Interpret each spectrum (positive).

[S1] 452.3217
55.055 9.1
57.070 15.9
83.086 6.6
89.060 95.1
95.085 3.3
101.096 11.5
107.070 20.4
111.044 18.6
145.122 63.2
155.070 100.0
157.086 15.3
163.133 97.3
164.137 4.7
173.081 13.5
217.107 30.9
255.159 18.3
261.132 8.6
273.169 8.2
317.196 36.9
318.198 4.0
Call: [M+NH4]+ of C22H42O8, probably Bis[2-(2-butoxyethoxy)ethyl] hexandioate, CCCCOCCOCCOC(=O)CCCCC(=O)OCCOCCOCCCC. (p = 0.71). It comes off at 6.4 min.
Ranked candidates for C22H42O8 [M+NH4]+: Bis[2-(2-butoxyethoxy)ethyl] hexandioate, CCCCOCCOCCOC(=O)CCCCC(=O)OCCOCCOCCCC 0.71 | bis[2-(2-butoxyethoxy)ethyl] 2-propylpropanedioate, CCCCOCCOCCOC(=O)C(CCC)C(=O)OCCOCCOCCCC 0.03 | not listed 0.26
Assigned peaks: m/z 55.055 C4H7+ | m/z 57.070 C4H9+ (piece *CCCC) | m/z 83.086 C6H11+ | m/z 89.060 C4H9O2+ | m/z 101.096 C6H13O+ (piece *CCOCCCC) | m/z 107.070 C4H11O3+ | m/z 111.044 C6H7O2+ | m/z 145.122 C8H17O2+ (piece *CCOCCOCCCC) | m/z 155.070 C8H11O3+ | m/z 157.086 C8H13O3+ | m/z 163.133 C8H19O3+ (piece *OCCOCCOCCCC) | m/z 173.081 C8H13O4+ | m/z 217.107 C10H17O5+

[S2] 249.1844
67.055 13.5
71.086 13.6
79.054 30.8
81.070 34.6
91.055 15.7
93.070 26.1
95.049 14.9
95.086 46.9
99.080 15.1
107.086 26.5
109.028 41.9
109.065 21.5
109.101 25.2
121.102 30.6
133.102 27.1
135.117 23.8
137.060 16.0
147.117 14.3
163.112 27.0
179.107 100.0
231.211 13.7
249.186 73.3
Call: Composition C16H25O2+; not identified further. This scan alone may not settle the call. (p = 0.98). It comes off at 6.4 min.
Assigned peaks: m/z 67.055 C5H7+ | m/z 71.086 C5H11+ | m/z 79.054 C6H7+ | m/z 81.070 C6H9+ | m/z 91.055 C7H7+ | m/z 93.070 C7H9+ | m/z 95.049 C6H7O+ | m/z 95.086 C7H11+ | m/z 99.080 C6H11O+ | m/z 107.086 C8H11+ | m/z 109.028 C6H5O2+ | m/z 109.065 C7H9O+ | m/z 109.101 C8H13+ | m/z 121.102 C9H13+ | m/z 133.102 C10H13+ | m/z 135.117 C10H15+ | m/z 137.060 C8H9O2+ | m/z 147.117 C11H15+ | m/z 163.112 C11H15O+ | m/z 179.107 C11H15O2+ | m/z 249.186 precursor

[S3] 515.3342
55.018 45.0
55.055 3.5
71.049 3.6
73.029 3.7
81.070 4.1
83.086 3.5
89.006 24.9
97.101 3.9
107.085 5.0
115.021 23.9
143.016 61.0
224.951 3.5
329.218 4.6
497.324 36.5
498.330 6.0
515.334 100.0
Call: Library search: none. No confident formula. Mass differences fit H2O to 497.324. Small ions: 107.085 C8H11+, 97.101 C7H13+, 83.086 C6H11+, 81.070 C6H9+, 73.029 C3H5O2+, 71.049 C4H7O+, 55.055 C4H7+, 55.018 C3H3O+. It comes off at 6.3 min.

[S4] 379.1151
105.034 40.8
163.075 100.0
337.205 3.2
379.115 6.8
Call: Likely formula C20H20O6 ([M+Na]+, ion C20H20NaO6+). (p = 0.79). It comes off at 6.5 min.
Ranked candidates for C20H20O6 [M+Na]+: CC(COC(=O)C(C)OC(=O)c1ccccc1)OC(=O)c1ccccc1 (in silico) 0.06 | CC(COC(=O)c1ccccc1)OC(=O)C(C)OC(=O)c1ccccc1 (in silico) 0.04 | not listed 0.90
Assigned peaks: m/z 105.034 C7H5O+ | m/z 163.075 C10H11O2+ | m/z 379.115 precursor

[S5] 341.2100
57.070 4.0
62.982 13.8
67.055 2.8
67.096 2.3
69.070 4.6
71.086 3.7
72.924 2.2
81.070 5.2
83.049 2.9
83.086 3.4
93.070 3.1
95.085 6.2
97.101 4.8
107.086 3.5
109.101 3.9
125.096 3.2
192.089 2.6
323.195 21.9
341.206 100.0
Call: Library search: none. No confident formula. Small ions: 125.096 C8H13O+, 109.101 C8H13+, 107.086 C8H11+, 97.101 C7H13+, 95.085 C7H11+, 93.070 C7H9+, 83.086 C6H11+, 83.049 C5H7O+, 81.070 C6H9+, 71.086 C5H11+, 69.070 C5H9+, 67.055 C5H7+, 57.070 C4H9+. It comes off at 6.3 min.

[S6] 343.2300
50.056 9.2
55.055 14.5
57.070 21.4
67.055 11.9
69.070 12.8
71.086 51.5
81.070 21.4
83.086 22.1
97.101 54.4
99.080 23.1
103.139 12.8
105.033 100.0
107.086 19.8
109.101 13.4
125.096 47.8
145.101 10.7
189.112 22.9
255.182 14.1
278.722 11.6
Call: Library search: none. Tentative formulas, best first: C19H35O3S+ (80% of fragment height). Small ions: 125.096 C8H13O+, 109.101 C8H13+, 107.086 C8H11+, 99.080 C6H11O+, 97.101 C7H13+, 83.086 C6H11+, 81.070 C6H9+, 71.086 C5H11+, 69.070 C5H9+, 67.055 C5H7+, 57.070 C4H9+, 55.055 C4H7+. It comes off at 6.2 min.

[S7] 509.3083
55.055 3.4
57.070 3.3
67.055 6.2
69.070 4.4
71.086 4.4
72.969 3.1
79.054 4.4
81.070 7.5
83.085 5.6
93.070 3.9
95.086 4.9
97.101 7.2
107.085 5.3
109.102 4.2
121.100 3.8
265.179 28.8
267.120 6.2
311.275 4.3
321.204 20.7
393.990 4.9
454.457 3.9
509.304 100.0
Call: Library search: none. No confident formula. Small ions: 109.102 C8H13+, 107.085 C8H11+, 97.101 C7H13+, 95.086 C7H11+, 93.070 C7H9+, 83.085 C6H11+, 81.070 C6H9+, 79.054 C6H7+, 71.086 C5H11+, 69.070 C5H9+, 67.055 C5H7+, 57.070 C4H9+, 55.055 C4H7+. It comes off at 6.3 min.

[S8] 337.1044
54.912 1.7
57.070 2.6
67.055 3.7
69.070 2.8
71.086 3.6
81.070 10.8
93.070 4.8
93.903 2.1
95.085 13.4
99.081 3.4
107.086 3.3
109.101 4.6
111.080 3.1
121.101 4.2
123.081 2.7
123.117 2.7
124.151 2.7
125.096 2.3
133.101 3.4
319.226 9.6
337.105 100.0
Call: Likely formula C18H18O5 ([M+Na]+, ion C18H18NaO5+). (p = 0.86). It comes off at 6.3 min.
Assigned peaks: m/z 57.070 C4H9+ | m/z 67.055 C5H7+ | m/z 69.070 C5H9+ | m/z 71.086 C5H11+ | m/z 81.070 C6H9+ | m/z 93.070 C7H9+ | m/z 95.085 C7H11+ | m/z 99.081 C6H11O+ | m/z 107.086 C8H11+ | m/z 109.101 C8H13+ | m/z 111.080 C7H11O+ | m/z 121.101 C9H13+ | m/z 123.081 C8H11O+ | m/z 125.096 C8H13O+ | m/z 133.101 C10H13+ | m/z 337.105 precursor

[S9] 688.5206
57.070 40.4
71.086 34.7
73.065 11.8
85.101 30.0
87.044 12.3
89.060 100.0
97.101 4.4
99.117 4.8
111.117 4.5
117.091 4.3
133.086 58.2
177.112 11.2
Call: Tentatively CCCCCCCCCCCCOCCOCCOCCOCCOCCOCCOCCOCCOCCOCCOCCO or a related isomer (C34H70O12, [M+NH4]+). Class: Organooxygen compounds. (p = 0.57). It comes off at 6.6 min.
Ranked candidates for C34H70O12 [M+NH4]+: CCCCCCCCCCCCOCCOCCOCCOCCOCCOCCOCCOCCOCCOCCOCCO 0.57 | not listed 0.43
Assigned peaks: m/z 57.070 C4H9+ | m/z 71.086 C5H11+ | m/z 73.065 C4H9O+ | m/z 85.101 C6H13+ | m/z 87.044 C4H7O2+ | m/z 89.060 C4H9O2+ | m/z 97.101 C7H13+ | m/z 99.117 C7H15+ | m/z 111.117 C8H15+ | m/z 117.091 C6H13O2+ | m/z 133.086 C6H13O3+ | m/z 177.112 C8H17O4+

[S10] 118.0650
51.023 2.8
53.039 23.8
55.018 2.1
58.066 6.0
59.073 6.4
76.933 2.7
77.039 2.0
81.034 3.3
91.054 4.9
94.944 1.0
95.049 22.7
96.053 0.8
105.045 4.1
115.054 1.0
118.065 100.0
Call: Composition C8H8N+; not identified further. It comes off at 6.4 min.

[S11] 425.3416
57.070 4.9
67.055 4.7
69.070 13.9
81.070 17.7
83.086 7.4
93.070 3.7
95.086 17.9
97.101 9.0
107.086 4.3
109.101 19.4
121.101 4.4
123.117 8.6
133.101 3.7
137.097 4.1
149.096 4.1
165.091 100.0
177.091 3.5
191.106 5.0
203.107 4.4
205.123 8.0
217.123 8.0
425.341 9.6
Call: Tentatively alpha-Tocotrienol, CC(C)=CCCC(C)=CCCC(C)=CCCC1(C)CCc2c(C)c(O)c(C)c(C)c2O1 (C29H44O2, [M+H]+). Class: Prenol lipids. (p = 0.66). It comes off at 6.4 min.
Ranked candidates for C29H44O2 [M+H]+: alpha-Tocotrienol, CC(C)=CCCC(C)=CCCC(C)=CCCC1(C)CCc2c(C)c(O)c(C)c(C)c2O1 0.66 | C=CC(=C(C)CCC=C(C)CCCC(C)C)C1(C)CCc2c(C)c(O)c(C)c(C)c2O1 0.03 | not listed 0.31
Assigned peaks: m/z 57.070 C4H9+ | m/z 67.055 C5H7+ | m/z 69.070 C5H9+ | m/z 81.070 C6H9+ | m/z 83.086 C6H11+ | m/z 95.086 C7H11+ | m/z 97.101 C7H13+ | m/z 107.086 C8H11+ | m/z 109.101 C8H13+ | m/z 121.101 C9H13+ | m/z 123.117 C9H15+ | m/z 137.097 C9H13O+ | m/z 149.096 C10H13O+ | m/z 165.091 C10H13O2+ | m/z 191.106 C12H15O2+ | m/z 203.107 C13H15O2+ | m/z 205.123 C13H17O2+ | m/z 217.123 C14H17O2+ | m/z 425.341 precursor

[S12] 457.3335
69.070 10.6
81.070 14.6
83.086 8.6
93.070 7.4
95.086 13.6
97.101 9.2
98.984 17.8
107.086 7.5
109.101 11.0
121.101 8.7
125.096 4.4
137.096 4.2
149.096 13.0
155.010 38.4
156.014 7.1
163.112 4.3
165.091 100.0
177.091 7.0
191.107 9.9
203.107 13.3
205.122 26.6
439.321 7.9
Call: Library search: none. No confident formula. Small ions: 149.096 C10H13O+, 121.101 C9H13+, 109.101 C8H13+, 107.086 C8H11+, 97.101 C7H13+, 95.086 C7H11+, 93.070 C7H9+, 83.086 C6H11+, 81.070 C6H9+, 69.070 C5H9+. It comes off at 6.3 min.

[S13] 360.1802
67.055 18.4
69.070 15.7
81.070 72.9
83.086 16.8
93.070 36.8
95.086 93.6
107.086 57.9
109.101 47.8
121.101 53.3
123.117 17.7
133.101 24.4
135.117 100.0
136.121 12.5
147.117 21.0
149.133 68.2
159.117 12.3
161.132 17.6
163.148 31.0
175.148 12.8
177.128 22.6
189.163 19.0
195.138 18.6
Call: Best ion formula, uncertain: C20H26NO5+. This spectrum alone may not be enough to confirm it. (p = 0.56). It comes off at 6.6 min.
Assigned peaks: m/z 67.055 C5H7+ | m/z 69.070 C5H9+ | m/z 81.070 C6H9+ | m/z 83.086 C6H11+ | m/z 93.070 C7H9+ | m/z 95.086 C7H11+ | m/z 107.086 C8H11+ | m/z 109.101 C8H13+ | m/z 121.101 C9H13+ | m/z 123.117 C9H15+ | m/z 133.101 C10H13+ | m/z 135.117 C10H15+ | m/z 147.117 C11H15+ | m/z 149.133 C11H17+ | m/z 159.117 C12H15+ | m/z 161.132 C12H17+ | m/z 163.148 C12H19+ | m/z 175.148 C13H19+ | m/z 177.128 C12H17O+ | m/z 189.163 C14H21+ | m/z 195.138 C12H19O2+

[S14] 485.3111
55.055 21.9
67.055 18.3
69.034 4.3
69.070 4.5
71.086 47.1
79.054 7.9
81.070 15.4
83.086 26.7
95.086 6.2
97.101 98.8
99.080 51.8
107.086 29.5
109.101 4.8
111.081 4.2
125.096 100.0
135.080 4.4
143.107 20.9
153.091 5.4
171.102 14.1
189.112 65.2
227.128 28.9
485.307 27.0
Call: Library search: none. Tentative formulas, best first: C26H45O8+ (100% of fragment height). Assuming C26H45O8+: fragment formulas: 227.128 C12H19O4+, 189.112 C9H17O4+, 171.102 C9H15O3+, 153.091 C9H13O2+, 143.107 C8H15O2+, 135.080 C9H11O+, 125.096 C8H13O+, 111.081 C7H11O+, 109.101 C8H13+, 107.086 C8H11+, 99.080 C6H11O+, 97.101 C7H13+, 95.086 C7H11+, 83.086 C6H11+, 81.070 C6H9+, 79.054 C6H7+, 71.086 C5H11+, 69.070 C5H9+, 69.034 C4H5O+, 67.055 C5H7+, 55.055 C4H7+. It comes off at 6.4 min.

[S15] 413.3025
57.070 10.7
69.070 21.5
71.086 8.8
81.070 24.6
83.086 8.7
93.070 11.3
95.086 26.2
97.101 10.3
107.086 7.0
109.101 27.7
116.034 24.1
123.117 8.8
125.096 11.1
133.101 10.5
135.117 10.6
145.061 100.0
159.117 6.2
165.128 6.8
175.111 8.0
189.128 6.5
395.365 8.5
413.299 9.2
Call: Best ion formula, uncertain: C22H41N2O5+. This scan alone may not settle the call. (p = 0.80). It comes off at 6.3 min.
Assigned peaks: m/z 57.070 C4H9+ | m/z 69.070 C5H9+ | m/z 71.086 C5H11+ | m/z 81.070 C6H9+ | m/z 83.086 C6H11+ | m/z 93.070 C7H9+ | m/z 95.086 C7H11+ | m/z 97.101 C7H13+ | m/z 107.086 C8H11+ | m/z 109.101 C8H13+ | m/z 116.034 C4H6NO3+ | m/z 123.117 C9H15+ | m/z 125.096 C8H13O+ | m/z 133.101 C10H13+ | m/z 135.117 C10H15+ | m/z 145.061 C5H9N2O3+ | m/z 159.117 C12H15+ | m/z 165.128 C11H17O+ | m/z 175.111 C12H15O+ | m/z 189.128 C13H17O+ | m/z 413.299 precursor

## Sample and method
Organism or sample type: Homo sapiens
Acquired on: Q Exactive
Material: stool
Extract: ethanol-water (9:1)
Treatment: sleep restriction/sleep loss
Method: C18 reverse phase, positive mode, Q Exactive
Time: visit 1
Study: ONR Primary - Stool
